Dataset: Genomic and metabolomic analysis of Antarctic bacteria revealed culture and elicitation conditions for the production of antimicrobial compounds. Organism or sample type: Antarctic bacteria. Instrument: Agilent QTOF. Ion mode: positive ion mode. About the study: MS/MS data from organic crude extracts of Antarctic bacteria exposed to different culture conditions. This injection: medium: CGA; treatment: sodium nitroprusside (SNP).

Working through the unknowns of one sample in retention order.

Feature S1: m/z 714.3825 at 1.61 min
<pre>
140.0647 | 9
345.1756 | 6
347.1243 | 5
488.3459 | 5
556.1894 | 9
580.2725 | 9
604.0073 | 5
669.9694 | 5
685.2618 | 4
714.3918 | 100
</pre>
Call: No confident match or formula.

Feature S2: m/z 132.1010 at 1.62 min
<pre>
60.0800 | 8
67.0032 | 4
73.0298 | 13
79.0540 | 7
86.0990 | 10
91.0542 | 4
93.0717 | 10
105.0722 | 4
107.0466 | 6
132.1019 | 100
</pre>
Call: Composition C6H14NO2+; not identified further. This scan alone may not settle the call.

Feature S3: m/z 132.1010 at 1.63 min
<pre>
51.0235 | 14 C4H3+ loss of C2H11NO2
58.0651 | 100 C3H8N+ loss of C3H6O2
64.9270 | 6
65.0367 | 18
77.0374 | 27
78.0321 | 7
79.0517 | 11
91.0509 | 11
115.0579 | 6
117.0553 | 7
</pre>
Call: Composition C6H14NO2+; not identified further. This scan alone may not settle the call.

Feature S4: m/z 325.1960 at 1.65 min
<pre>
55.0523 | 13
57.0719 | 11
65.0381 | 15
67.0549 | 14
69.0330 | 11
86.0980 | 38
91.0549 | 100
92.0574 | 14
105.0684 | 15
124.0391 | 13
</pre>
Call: Low-mass fragments fit 67.0549 C5H7+.

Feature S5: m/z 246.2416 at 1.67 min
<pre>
55.0526 | 23 C4H7+ loss of C10H25NO2
57.0349 | 6 C3H5O+ loss of C11H27NO
57.0695 | 100 C4H9+ loss of C10H23NO2
70.0659 | 62 C4H8N+ loss of C10H24O2
77.0434 | 12
88.0732 | 19
117.0481 | 15
121.0808 | 7
145.1000 | 12
</pre>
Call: Likely formula C14H31NO2 ([M+H]+, ion C14H32NO2+).
Candidates, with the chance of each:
- 2-[decyl(2-hydroxyethyl)amino]ethanol, CCCCCCCCCCN(CCO)CCO as [M+H]+: 0.25
- Myristic acid, CCCCCCCCCCCCCC(=O)O as [M+NH4]+: 0.16
- none of these: 0.59

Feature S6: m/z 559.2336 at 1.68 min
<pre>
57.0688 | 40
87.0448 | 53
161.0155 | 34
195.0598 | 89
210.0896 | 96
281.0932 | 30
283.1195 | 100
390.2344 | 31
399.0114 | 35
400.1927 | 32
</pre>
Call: Low-mass fragments fit 87.0448 C4H7O2+, 57.0688 C4H9+.

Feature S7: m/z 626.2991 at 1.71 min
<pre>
143.0696 | 100 C7H11O3+
229.1050 | 30 C11H17O5+
345.1444 | 21
419.1825 | 13
505.2189 | 14
591.2612 | 36 C27H43O14+ loss of H2O + NH3
592.2622 | 30 C26H42NO14+ loss of CH6O
592.3046 | 12
593.2632 | 34
626.2920 | 43
</pre>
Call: Composition C27H48NO15+; not identified further. This scan alone may not settle the call.

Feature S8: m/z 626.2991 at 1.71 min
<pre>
69.0332 | 100 C4H5O+
70.0364 | 5
86.0932 | 5
87.0487 | 11
104.9924 | 4
141.0653 | 4
143.0697 | 27 C7H11O3+
155.0677 | 17
161.0890 | 5
185.0757 | 12
</pre>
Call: Likely formula C27H44O15 ([M+NH4]+, ion C27H48NO15+). This scan alone may not settle the call.

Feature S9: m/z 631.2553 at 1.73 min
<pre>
168.9265 | 1
196.1256 | 4
213.0702 | 2 C17H9+
269.0961 | 1
405.2368 | 1
492.0623 | 1
510.8669 | 2
527.2185 | 1
569.1897 | 1
631.2536 | 100 C27H44NaO15+ (precursor)
</pre>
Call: Likely formula C27H44O15 ([M+Na]+, ion C27H44NaO15+). Class: Carboxylic acids and derivatives. This scan alone may not settle the call.
Candidates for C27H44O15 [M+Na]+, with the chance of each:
- CC(O)CC(=O)OC(C)CC(=O)OC(C)CC(=O)OC(C)CC(=O)OC(C)CC(=O)OC(C)CC(=O)OCC(O)CO (in silico): 0.15
- CC(O)CC(=O)OC(C)CC(=O)OC(C)CC(=O)OCC(O)COC(=O)CC(C)OC(=O)CC(C)OC(=O)CC(C)O: 0.04
- none of these: 0.81

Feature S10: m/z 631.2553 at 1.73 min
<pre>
195.0604 | 31 C8H12NaO4+
213.0701 | 30 C17H9+
269.1000 | 54
281.0972 | 96
355.1298 | 100
356.1523 | 31
385.1429 | 64 C16H26NaO9+
441.1758 | 82
471.1859 | 31
631.2505 | 53 C27H44NaO15+ (precursor)
</pre>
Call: Likely formula C27H44O15 ([M+Na]+, ion C27H44NaO15+). Class: Carboxylic acids and derivatives.
Candidates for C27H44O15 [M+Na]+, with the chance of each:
- CC(O)CC(=O)OC(C)CC(=O)OC(C)CC(=O)OC(C)CC(=O)OC(C)CC(=O)OC(C)CC(=O)OCC(O)CO (in silico): 0.16
- CC(O)CC(=O)OC(C)CC(=O)OC(C)CC(=O)OCC(O)COC(=O)CC(C)OC(=O)CC(C)OC(=O)CC(C)O: 0.04
- none of these: 0.80

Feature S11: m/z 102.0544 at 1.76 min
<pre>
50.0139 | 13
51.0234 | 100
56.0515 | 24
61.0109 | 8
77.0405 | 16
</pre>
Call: Composition C4H8NO2+; not identified further. This scan alone may not settle the call.

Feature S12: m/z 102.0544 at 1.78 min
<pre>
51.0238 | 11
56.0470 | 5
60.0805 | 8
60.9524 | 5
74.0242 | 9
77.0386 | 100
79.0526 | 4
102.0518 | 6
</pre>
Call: Composition C4H8NO2+; not identified further. This scan alone may not settle the call. Much of the strong signal is not assigned to this ion.

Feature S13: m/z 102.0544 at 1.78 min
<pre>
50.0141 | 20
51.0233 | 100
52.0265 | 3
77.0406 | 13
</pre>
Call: Composition C4H8NO2+; not identified further. This scan alone may not settle the call.

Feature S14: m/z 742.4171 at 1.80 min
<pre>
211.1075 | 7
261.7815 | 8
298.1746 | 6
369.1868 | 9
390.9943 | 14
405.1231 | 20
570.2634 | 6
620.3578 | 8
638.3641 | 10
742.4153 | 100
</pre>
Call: Unassigned.

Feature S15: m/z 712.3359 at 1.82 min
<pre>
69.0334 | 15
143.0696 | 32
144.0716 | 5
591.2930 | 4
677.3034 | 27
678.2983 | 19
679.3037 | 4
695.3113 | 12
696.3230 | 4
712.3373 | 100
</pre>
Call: Losses from the precursor: NH3 to 695.3113, H2O + NH3 to 677.3034. Ranked ion formulas (unconfirmed): C44H46N3O6+ (score 0.13, explains 96%).

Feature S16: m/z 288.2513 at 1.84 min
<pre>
87.0433 | 100 C4H7O2+
88.0739 | 57 C4H10NO+
100.0769 | 23 C5H10NO+ loss of C11H24O2
102.0905 | 21 C5H12NO+ loss of C11H22O2
123.1135 | 19
152.0850 | 22
163.0800 | 25
184.0607 | 17
218.0855 | 23
248.1481 | 27
</pre>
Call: Ion formula probably C16H34NO3+.

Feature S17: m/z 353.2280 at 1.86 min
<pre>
79.0525 | 42
81.0696 | 100 C6H9+
85.0628 | 89
121.1031 | 56
137.0974 | 46
171.1143 | 39
214.1671 | 47
239.1762 | 69
254.2094 | 48
271.1548 | 45
</pre>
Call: Ion formula probably C18H34NaO5+. This scan alone may not settle the call.

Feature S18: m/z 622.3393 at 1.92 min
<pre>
274.2725 | 1 C16H36NO2+
322.1091 | 2
351.2933 | 1 C16H39N4O4+
378.2158 | 1
406.1810 | 1
509.2632 | 1
519.3026 | 2
523.2703 | 2
523.2925 | 2
622.3428 | 100 C28H49N5NaO9+ (precursor)
</pre>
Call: Ion formula probably C28H49N5NaO9+. Another ion of the same compound would help confirm this.

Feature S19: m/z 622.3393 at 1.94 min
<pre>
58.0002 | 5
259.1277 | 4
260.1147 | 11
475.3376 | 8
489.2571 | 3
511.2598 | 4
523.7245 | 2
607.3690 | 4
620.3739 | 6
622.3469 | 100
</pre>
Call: Ion formula probably C28H49N5NaO9+. Another ion of the same compound would help confirm this.

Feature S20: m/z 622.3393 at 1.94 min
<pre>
155.0694 | 3 C8H11O3+
369.3094 | 3
390.2075 | 6
394.2002 | 6 C15H33NNaO9+
409.2131 | 4
424.1998 | 13
560.3169 | 3
604.2879 | 5
619.2893 | 3
622.3406 | 100 C28H49N5NaO9+ (precursor)
</pre>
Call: Ion formula probably C28H49N5NaO9+. Another ion of the same compound would help confirm this.

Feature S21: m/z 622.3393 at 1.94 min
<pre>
70.0381 | 43
70.0672 | 43
100.1161 | 37
115.0828 | 31
378.1924 | 41
392.1792 | 32
410.1844 | 38
424.2050 | 73
523.2666 | 48 C26H39N2O9+ loss of C2H10N3Na
622.3391 | 100 C28H49N5NaO9+ (precursor)
</pre>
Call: Ion formula probably C28H49N5NaO9+. Another ion of the same compound would help confirm this.

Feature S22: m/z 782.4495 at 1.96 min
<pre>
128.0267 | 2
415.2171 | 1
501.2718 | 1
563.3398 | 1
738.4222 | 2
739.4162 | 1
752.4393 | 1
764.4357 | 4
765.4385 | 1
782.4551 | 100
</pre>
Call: Losses from the precursor: H2O to 764.4357, CH2O to 752.4393.

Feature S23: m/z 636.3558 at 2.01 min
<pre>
314.1328 | 7
424.2055 | 39
425.2090 | 9
477.2639 | 9
505.2652 | 8
523.2740 | 100
524.2791 | 22
537.2917 | 9
618.3462 | 11 C29H49N5NaO8+ loss of H2O
636.3589 | 77 C29H51N5NaO9+ (precursor)
</pre>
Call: Likely formula C29H51N5O9 ([M+Na]+, ion C29H51N5NaO9+). Another ion of the same compound would help confirm this.

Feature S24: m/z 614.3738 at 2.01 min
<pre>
297.1842 | 5 C20H25O2+
318.2054 | 16 C19H28NO3+
405.2314 | 43 C17H33N4O7+
406.2389 | 10
465.2679 | 6 C23H37N4O6+ loss of C6H15NO3
483.2803 | 24
484.2816 | 10
596.3631 | 18 C29H50N5O8+ loss of H2O
597.3710 | 7
614.3780 | 100 C29H52N5O9+ (precursor)
</pre>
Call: Likely formula C29H51N5O9 ([M+H]+, ion C29H52N5O9+).
Candidates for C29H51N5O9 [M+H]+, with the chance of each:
- Stephensiolide B, CCCCCCCC(=O)NC1C(=O)NC(CO)C(=O)NC(CO)C(=O)NC(C(C)C)C(=O)NC(C(C)CC)C(=O)OC1C: 0.15
- none of these: 0.85

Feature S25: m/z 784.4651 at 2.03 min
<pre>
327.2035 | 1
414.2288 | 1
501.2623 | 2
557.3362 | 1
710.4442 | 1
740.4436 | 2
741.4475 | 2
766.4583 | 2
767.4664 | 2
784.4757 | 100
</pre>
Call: Losses from the precursor: H2O to 766.4583.

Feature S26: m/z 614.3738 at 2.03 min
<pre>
72.0957 | 52
187.1222 | 51 C12H15N2+
231.1895 | 82
256.1475 | 59 C8H22N3O6+
274.1539 | 49 C15H20N3O2+
297.1960 | 61 C19H25N2O+
405.2466 | 100
465.2791 | 53
483.2870 | 65 C28H39N2O5+ loss of CH13N3O4
596.4090 | 56
</pre>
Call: Likely formula C29H51N5O9 ([M+H]+, ion C29H52N5O9+). This scan alone may not settle the call.
Candidates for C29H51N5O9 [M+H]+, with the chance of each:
- Stephensiolide B, CCCCCCCC(=O)NC1C(=O)NC(CO)C(=O)NC(CO)C(=O)NC(C(C)C)C(=O)NC(C(C)CC)C(=O)OC1C: 0.11
- none of these: 0.89

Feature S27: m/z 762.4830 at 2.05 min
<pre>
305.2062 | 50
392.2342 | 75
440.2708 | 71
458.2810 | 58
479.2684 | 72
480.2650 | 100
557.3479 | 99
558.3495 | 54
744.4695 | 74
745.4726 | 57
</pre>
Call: Losses from the precursor: H2O to 744.4695.

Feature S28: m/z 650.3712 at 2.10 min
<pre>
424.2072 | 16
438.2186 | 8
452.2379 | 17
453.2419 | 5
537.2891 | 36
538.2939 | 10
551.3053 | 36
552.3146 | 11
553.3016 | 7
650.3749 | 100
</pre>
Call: Ion formula probably C30H53N5NaO9+.
Candidates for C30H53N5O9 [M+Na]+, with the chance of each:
- CCC(CC)NC(=O)NC(C(=O)NC(CC(=O)C(C)(C)C)C(=O)NC(CC(=O)O)C(=O)NC(CC(C)C)C(=O)O)C(C)(C)C: 0.21
- none of these: 0.79

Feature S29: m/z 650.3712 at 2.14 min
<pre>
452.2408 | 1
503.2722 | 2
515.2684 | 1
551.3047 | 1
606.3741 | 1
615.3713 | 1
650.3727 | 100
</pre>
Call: Likely formula C30H53N5O9 ([M+Na]+, ion C30H53N5NaO9+). This scan alone may not settle the call.

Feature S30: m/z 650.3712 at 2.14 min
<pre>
406.2227 | 20
452.2346 | 21
507.2773 | 18
537.2827 | 21
538.2894 | 16
551.3038 | 65
553.3066 | 16
588.3224 | 18 C29H47N3NaO8+ loss of CH6N2O
607.3286 | 17 C28H48N4NaO9+ loss of C2H5N
650.3743 | 100 C30H53N5NaO9+ (precursor)
</pre>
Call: Likely formula C30H53N5O9 ([M+Na]+, ion C30H53N5NaO9+). This scan alone may not settle the call.

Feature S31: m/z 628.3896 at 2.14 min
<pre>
72.0802 | 74 C4H10N+
159.1075 | 57
256.1284 | 100 C11H18N3O4+
274.1391 | 65 C11H20N3O5+
304.1829 | 74
307.2007 | 59 C17H27N2O3+
391.2188 | 73
394.2256 | 62 C15H32N5O7+
405.2298 | 60
479.2818 | 57
</pre>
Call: Ion formula probably C30H54N5O9+.
Candidates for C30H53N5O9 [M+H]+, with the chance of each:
- Stephensiolide C, CCCCCCCCCC(=O)NC1C(=O)NC(CO)C(=O)NC(CO)C(=O)NC(C(C)C)C(=O)NC(C(C)C)C(=O)OC1C: 0.39
- none of these: 0.61

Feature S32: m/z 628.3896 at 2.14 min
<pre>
56.0478 | 26 C3H6N+
60.0440 | 25 C2H6NO+
72.0812 | 100 C4H10N+
74.0585 | 37
86.0953 | 51 C5H12N+
159.1158 | 22 C12H15+
217.1481 | 29
238.1804 | 49 C14H24NO2+
256.1862 | 22
308.2003 | 21 C21H26NO+
</pre>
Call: Ion formula probably C30H54N5O9+. This scan alone may not settle the call.
Candidates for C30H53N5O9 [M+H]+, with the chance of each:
- Stephensiolide C, CCCCCCCCCC(=O)NC1C(=O)NC(CO)C(=O)NC(CO)C(=O)NC(C(C)C)C(=O)NC(C(C)C)C(=O)OC1C: 0.24
- none of these: 0.76

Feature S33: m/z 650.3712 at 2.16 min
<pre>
155.0703 | 4 C8H11O3+
238.1151 | 5
391.2258 | 7 C17H36NaO8+
405.2245 | 6
419.2485 | 5
521.3036 | 3
535.3073 | 6
616.7047 | 4
636.3716 | 6
650.3699 | 100 C30H53N5NaO9+ (precursor)
</pre>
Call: Ion formula probably C30H53N5NaO9+. This scan alone may not settle the call.
Candidates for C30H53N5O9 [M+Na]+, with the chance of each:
- CCC(CC)NC(=O)NC(C(=O)NC(CC(=O)C(C)(C)C)C(=O)NC(CC(=O)O)C(=O)NC(CC(C)C)C(=O)O)C(C)(C)C: 0.15
- none of these: 0.85

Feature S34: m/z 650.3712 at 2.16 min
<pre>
60.0424 | 52
72.0818 | 100 C4H10N+
115.0869 | 75 C5H11N2O+
234.1418 | 33 C9H20N3O4+
264.1921 | 34
266.2066 | 54
452.2278 | 67
533.3193 | 31
551.2958 | 56
650.3721 | 90 C30H53N5NaO9+ (precursor)
</pre>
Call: Likely formula C30H53N5O9 ([M+Na]+, ion C30H53N5NaO9+). This scan alone may not settle the call.
